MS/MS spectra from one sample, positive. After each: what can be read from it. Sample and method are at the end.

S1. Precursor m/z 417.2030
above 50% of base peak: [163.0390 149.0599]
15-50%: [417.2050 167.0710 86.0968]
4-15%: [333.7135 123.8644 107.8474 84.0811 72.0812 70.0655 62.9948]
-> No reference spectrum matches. No confident formula. By mass alone: 86.0968 C5H12N+, 84.0811 C5H10N+, 72.0812 C4H10N+, 70.0655 C4H8N+. It comes off at 153 s.

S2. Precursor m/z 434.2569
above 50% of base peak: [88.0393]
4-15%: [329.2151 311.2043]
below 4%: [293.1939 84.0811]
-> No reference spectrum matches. Tentative formulas, best first: C21H40NO6S+ 0.80. If right, neutral C21H39NO6S, [M+H]+. Under C21H40NO6S+: main product ions: 329.2151 C18H33O3S+, 311.2043 C18H31O2S+, 88.0393 C3H6NO2+. It comes off at 157 s.

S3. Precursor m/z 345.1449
above 50% of base peak: [204.0652 [C11H10NO3+ loss of C7H11NO2]]
15-50%: [206.0810 [C11H12NO3+ loss of C7H9NO2] 172.0389 [C10H6NO2+ loss of C8H15NO3] 140.0708 [C7H10NO2+]]
4-15%: [327.0875 317.1759 271.1691 256.7380 122.0596 [C7H8NO+] 105.0700 [C8H9+] 86.0964 [C5H12N+] 84.0807 [C5H10N+] 72.0812 [C4H10N+] 70.0655 [C4H8N+]]
below 4%: [192.1363 156.9720 64.9398]
-> Ion formula probably C18H21N2O5+. The call may need more than this one scan. (p = 0.67). It comes off at 158 s.
Ranked candidates for C18H20N2O5 [M+H]+: Tyr-Tyr, NC(Cc1ccc(O)cc1)C(=O)NC(Cc1ccc(O)cc1)C(=O)O, p=0.53; other, p=0.47

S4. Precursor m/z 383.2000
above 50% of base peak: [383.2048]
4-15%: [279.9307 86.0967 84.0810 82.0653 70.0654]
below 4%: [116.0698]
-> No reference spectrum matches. Tentative formulas, best first: C19H31N2O4S+ 0.28. By mass alone: 116.0698 C5H10NO2+, 86.0967 C5H12N+, 84.0810 C5H10N+, 82.0653 C5H8N+, 70.0654 C4H8N+. It comes off at 159 s.

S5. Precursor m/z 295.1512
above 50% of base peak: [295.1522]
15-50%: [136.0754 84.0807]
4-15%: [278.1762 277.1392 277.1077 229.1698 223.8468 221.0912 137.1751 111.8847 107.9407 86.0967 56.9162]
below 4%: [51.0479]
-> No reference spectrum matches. Tentative formulas, best first: C12H27N2O2S2+ 0.23. By mass alone: 86.0967 C5H12N+, 84.0807 C5H10N+. It comes off at 149 s.

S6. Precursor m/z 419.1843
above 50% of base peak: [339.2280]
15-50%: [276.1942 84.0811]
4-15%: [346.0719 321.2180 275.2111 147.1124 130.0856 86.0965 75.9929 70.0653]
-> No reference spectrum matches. Tentative formulas, best first: C18H31N2O7S+ 0.48. Mass differences fit SO3 to 339.2280. By mass alone: 147.1124 C6H15N2O2+, 86.0965 C5H12N+, 84.0811 C5H10N+, 70.0653 C4H8N+. It comes off at 148 s.

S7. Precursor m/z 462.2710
above 50% of base peak: [462.2730 [C23H36N5O5+ precursor]]
15-50%: [374.2554 [C20H32N5O2+ loss of C3H4O3] 314.2222 [C19H28N3O+ loss of C4H8N2O4]]
4-15%: [445.2168 442.8060 420.2596 [C21H34N5O4+ loss of C2H2O] 417.2527 381.7609 329.2328 250.1547 [C13H20N3O2+] 129.1010 128.0930 86.0963 [C5H12N+] 84.0815 [C5H10N+] 77.9175 72.0812 [C4H10N+] 70.0654 [C4H8N+] 50.0727]
-> Ion formula probably C23H36N5O5+. This scan alone may not settle the call. (p = 0.78). It comes off at 154 s.

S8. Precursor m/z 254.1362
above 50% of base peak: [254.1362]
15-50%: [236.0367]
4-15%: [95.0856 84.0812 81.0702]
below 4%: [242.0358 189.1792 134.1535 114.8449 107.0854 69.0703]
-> The ion is C11H21NNaO4+. Another ion of the same compound would help confirm this. It comes off at 157 s.

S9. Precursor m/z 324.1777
above 50% of base peak: [324.1774 [C15H27NNaO5+ precursor]]
4-15%: [306.1676 [C15H25NNaO4+ loss of H2O] 224.1253 [C10H19NNaO3+ loss of C5H8O2] 205.1336 181.0968 101.0596 [C5H9O2+]]
below 4%: [293.8552 250.7336 247.7424 199.2351 190.9287 161.8650 136.0768 120.0807 [C8H10N+] 110.9454 86.0966 [C5H12N+] 84.0808 [C5H10N+] 83.0491 [C5H7O+] 73.0282 [C3H5O2+] 72.0811 [C4H10N+] 70.0654 [C4H8N+] 55.0546 [C4H7+]]
-> Ion formula probably C15H27NNaO5+. This scan alone may not settle the call. (p = 0.78). It comes off at 158 s.

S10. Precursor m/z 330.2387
above 50% of base peak: [171.1491 [C9H19N2O+ loss of C7H13NO3] 72.0810 [C4H10N+]]
15-50%: [199.1440 [C10H19N2O2+ loss of C6H13NO2] 84.0808 [C5H10N+]]
4-15%: [149.0596 [C9H9O2+ loss of C7H23N3O2] 86.0965 [C5H12N+] 70.0654 [C4H8N+]]
below 4%: [239.9305 201.1659 148.0775 80.0732]
-> Ion C16H32N3O4+, likely [M+H]+ of C16H31N3O4; structure open. (p = 0.96). It comes off at 153 s.
Ranked candidates for C16H31N3O4 [M+H]+: Val-Val-Leu, CC(C)CC(NC(=O)C(NC(=O)C(N)C(C)C)C(C)C)C(=O)O, p=0.29; Val-Val-Ile, CCC(C)C(NC(=O)C(NC(=O)C(N)C(C)C)C(C)C)C(=O)O, p=0.18; other, p=0.53

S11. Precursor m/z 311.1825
above 50% of base peak: [311.1814 [C15H28NaO5+ precursor]]
15-50%: [293.1714 [C15H26NaO4+ loss of H2O]]
4-15%: [263.1611 [C14H24NaO3+ loss of CH4O2]]
below 4%: [294.1746 293.1414 293.1111 264.1643 180.0650 167.0698 84.0808]
-> Ion formula probably C15H28NaO5+. (p = 0.58). It comes off at 154 s.

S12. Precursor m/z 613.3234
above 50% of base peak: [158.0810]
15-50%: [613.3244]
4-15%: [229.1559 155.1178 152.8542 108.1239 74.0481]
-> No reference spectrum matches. No confident formula. By mass alone: 158.0810 C7H12NO3+, 155.1178 C8H15N2O+. It comes off at 152 s.

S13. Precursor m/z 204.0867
above 50% of base peak: [136.0618]
15-50%: [148.0615 144.0658 [C6H10NO3+ loss of C2H4O2] 138.0547 [C7H8NO2+ loss of CH6O3] 126.0549 [C6H8NO2+ loss of C2H6O3] 84.0443 [C4H6NO+ loss of C4H8O4] 69.0701 [C5H9+ loss of C3H5NO5]]
4-15%: [168.0656 [C8H10NO3+ loss of 2 H2O] 159.1171 119.0851 98.0600 [C5H8NO+ loss of C3H6O4] 96.0451 [C5H6NO+ loss of C3H8O4] 60.0449 [C2H6NO+ loss of C6H8O4]]
below 4%: [177.0909 175.1115 163.0749 93.8766 85.9906]
-> The ion is C8H14NO5+. (p = 0.97). It comes off at 151 s.

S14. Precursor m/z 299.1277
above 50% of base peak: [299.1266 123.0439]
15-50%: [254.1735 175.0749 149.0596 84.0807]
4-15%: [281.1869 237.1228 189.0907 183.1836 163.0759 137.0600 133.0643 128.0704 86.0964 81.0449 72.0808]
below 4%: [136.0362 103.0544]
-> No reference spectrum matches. No confident formula. By mass alone: 137.0600 C8H9O2+, 128.0704 C6H10NO2+, 123.0439 C7H7O2+, 86.0964 C5H12N+, 84.0807 C5H10N+, 81.0449 C4H5N2+, 72.0808 C4H10N+. It comes off at 152 s.

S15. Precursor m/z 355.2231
above 50% of base peak: [355.2228 [C18H31N2O5+ precursor] 84.0808 [C5H10N+] 82.0652 [C5H8N+]]
15-50%: [309.2166 [C17H29N2O3+ loss of CH2O2] 291.2058 [C17H27N2O2+ loss of CH2O2 + H2O] 130.0861 [C6H12NO2+] 98.0600 [C5H8NO+]]
4-15%: [337.2119 [C18H29N2O4+ loss of H2O] 281.1273 274.1794 [C17H24NO2+ loss of CH7NO3] 210.1486 [C12H20NO2+ loss of C6H11NO3] 208.1330 [C12H18NO2+ loss of C6H13NO3] 152.0711 [C8H10NO2+] 150.0549 [C8H8NO2+] 130.0648 [C9H8N+]]
below 4%: [70.0653]
-> Ion formula probably C18H31N2O5+. This scan alone may not settle the call. (p = 0.78). It comes off at 154 s.

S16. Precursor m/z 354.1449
above 50% of base peak: [281.1284 [C17H17N2O2+ loss of C2H3NO2] 225.0861 [C10H13N2O4+ loss of C9H7N] 152.0705 [C8H10NO2+] 150.0548 [C8H8NO2+] 130.0653 [C9H8N+]]
15-50%: [354.1481 [C19H20N3O4+ precursor] 310.1554 [C18H20N3O2+ loss of CO2] 293.1283 [C18H17N2O2+ loss of CH3NO2] 292.1446 [C18H18N3O+ loss of CH2O3] 275.1168 [C18H15N2O+ loss of CH5NO3] 249.1027 [C16H13N2O+ loss of C3H7NO3] 163.0861 [C9H11N2O+ loss of C10H9NO3] 134.0601 [C8H8NO+] 84.0808 [C5H10N+]]
4-15%: [337.2097 317.2076 279.1129 [C17H15N2O2+ loss of C2H5NO2] 267.1128 [C16H15N2O2+ loss of C3H5NO2] 240.1395 214.1258 207.0767 [C10H11N2O3+ loss of C9H9NO] 181.0968 [C9H13N2O2+ loss of C10H7NO2] 159.0914 [C10H11N2+ loss of C9H9NO4] 136.0750 [C8H10NO+] 118.9983 110.0968 [C7H12N+] 72.0812 [C4H10N+] 70.0655 [C4H8N+]]
-> Ion C19H20N3O4+, likely [M+H]+ of C19H19N3O4; structure open. (p = 0.86). It comes off at 153 s.
Ranked candidates for C19H19N3O4 [M+H]+: Cc1ncc(CO)c(C2NC(C(=O)O)Cc3c2[nH]c2ccccc32)c1O, p=0.46; Cc1ncc(CO)c(C=NC(Cc2c[nH]c3ccccc23)C(=O)O)c1O, p=0.09; O=C(O)C1=CC(=CC=NC(Cc2c[nH]c3ccccc23)C(=O)O)CCN1, p=0.03; other, p=0.42

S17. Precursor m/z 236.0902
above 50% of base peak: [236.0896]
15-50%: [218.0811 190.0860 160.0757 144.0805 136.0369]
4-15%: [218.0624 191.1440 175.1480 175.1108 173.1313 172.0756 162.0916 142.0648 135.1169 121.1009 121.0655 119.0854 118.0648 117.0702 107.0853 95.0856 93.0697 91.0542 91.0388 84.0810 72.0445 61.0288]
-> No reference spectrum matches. No confident formula. Mass differences fit CH2O2 to 190.0860. By mass alone: 144.0805 C10H10N+, 142.0648 C10H8N+, 121.1009 C9H13+, 121.0655 C8H9O+, 119.0854 C9H11+, 118.0648 C8H8N+, 117.0702 C9H9+, 107.0853 C8H11+, 95.0856 C7H11+, 93.0697 C7H9+, 91.0542 C7H7+, 91.0388 C3H7O3+, 84.0810 C5H10N+, 72.0445 C3H6NO+, 61.0288 C2H5O2+. It comes off at 159 s.

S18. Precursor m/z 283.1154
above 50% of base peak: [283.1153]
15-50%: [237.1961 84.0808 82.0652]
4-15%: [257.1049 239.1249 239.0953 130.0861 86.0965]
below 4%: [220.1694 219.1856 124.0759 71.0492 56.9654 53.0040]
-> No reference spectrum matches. No confident formula. Mass differences fit CO2 to 239.1249. By mass alone: 130.0861 C6H12NO2+, 124.0759 C7H10NO+, 86.0965 C5H12N+, 84.0808 C5H10N+, 82.0652 C5H8N+, 71.0492 C4H7O+. It comes off at 159 s.

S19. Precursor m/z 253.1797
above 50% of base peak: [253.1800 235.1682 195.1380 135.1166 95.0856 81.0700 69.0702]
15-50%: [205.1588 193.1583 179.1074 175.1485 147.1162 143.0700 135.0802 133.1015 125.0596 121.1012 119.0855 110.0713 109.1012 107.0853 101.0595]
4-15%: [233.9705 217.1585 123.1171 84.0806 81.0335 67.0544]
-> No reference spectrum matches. No confident formula. Mass differences fit H2O to 235.1682, 2 H2O to 217.1585, C2H4O2 to 193.1583. By mass alone: 147.1162 C11H15+, 135.1166 C10H15+, 135.0802 C9H11O+, 133.1015 C10H13+, 125.0596 C7H9O2+, 123.1171 C9H15+, 121.1012 C9H13+, 119.0855 C9H11+, 109.1012 C8H13+, 107.0853 C8H11+, 101.0595 C5H9O2+, 95.0856 C7H11+, 81.0700 C6H9+, 81.0335 C5H5O+, 69.0702 C5H9+, 67.0544 C5H7+. It comes off at 156 s.

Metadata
Source: Mus musculus
Mass spectrometer: Q Exactive
Preparation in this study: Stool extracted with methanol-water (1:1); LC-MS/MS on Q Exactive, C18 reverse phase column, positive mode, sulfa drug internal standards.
Sleep: ad libitum
Material: stool
Method: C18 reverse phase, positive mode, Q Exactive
Treatment: MV
Time: necropsy
Latitude and longitude as deposited: 42.06 N, 87.67 W
Strain: C57BL/6N
Extract: methanol-water (1:1)
Dataset: ONR Primary - Stool
